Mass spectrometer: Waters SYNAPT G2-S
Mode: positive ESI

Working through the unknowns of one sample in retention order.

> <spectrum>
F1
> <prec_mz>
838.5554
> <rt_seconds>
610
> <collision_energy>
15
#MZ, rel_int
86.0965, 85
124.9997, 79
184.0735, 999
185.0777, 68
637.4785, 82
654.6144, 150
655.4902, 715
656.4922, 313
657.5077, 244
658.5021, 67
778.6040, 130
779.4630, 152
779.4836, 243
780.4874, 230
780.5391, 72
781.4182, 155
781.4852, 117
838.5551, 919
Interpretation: Losses from the precursor: C3H9N to 779.4836.

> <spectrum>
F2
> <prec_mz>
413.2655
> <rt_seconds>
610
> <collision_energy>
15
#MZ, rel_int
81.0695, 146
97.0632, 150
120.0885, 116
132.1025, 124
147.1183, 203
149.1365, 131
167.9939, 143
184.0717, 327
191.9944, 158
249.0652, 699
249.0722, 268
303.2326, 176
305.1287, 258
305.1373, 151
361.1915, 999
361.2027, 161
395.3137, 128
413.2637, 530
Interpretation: Unassigned.

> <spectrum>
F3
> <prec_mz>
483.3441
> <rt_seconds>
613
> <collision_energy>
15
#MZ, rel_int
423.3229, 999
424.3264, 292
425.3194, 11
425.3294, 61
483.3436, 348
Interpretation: Ion C29H48NaO4+, likely [M+Na]+ of C29H48O4; structure open. Likely class: Steroids and steroid derivatives. Estimated probability 0.87.
Structure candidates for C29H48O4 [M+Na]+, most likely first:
  CC(=O)OC1CCC2(C)C3CCC4(C)C(C(C)CCCC(C)C)CCC4C3CC(=O)C2(O)C1, p=0.16
  CC(=O)OC1CC2C3CCC(C(C)C=CCC(C)C)C3(C)CCC2C2(C)CCC(O)CC12O (in silico), p=0.03
  not listed, p=0.81
Peaks:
  423.3229 C27H44NaO2+ loss of C2H4O2
  483.3436 C29H48NaO4+ (precursor)
